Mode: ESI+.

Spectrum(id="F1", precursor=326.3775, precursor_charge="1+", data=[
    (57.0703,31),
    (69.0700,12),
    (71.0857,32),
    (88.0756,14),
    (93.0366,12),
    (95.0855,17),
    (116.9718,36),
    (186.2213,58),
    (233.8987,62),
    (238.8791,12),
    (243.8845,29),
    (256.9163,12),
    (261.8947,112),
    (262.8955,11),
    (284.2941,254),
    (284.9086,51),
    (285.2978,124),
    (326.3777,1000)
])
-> Best ion formula, uncertain: C22H48N+. A better scan would help confirm this. Eluted at 8.4 min.

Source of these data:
Source: Mus musculus
MS platform: Q Exactive
Health: healthy
Material: serum
Treatment: control (no sleep deprivation)
Method: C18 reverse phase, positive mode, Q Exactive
Strain: C57BL/6N
Extract: methanol-water (4:1)
Study: ONR Primary - plasma
Tags: sleep, GNPS, plasma, metabolomics
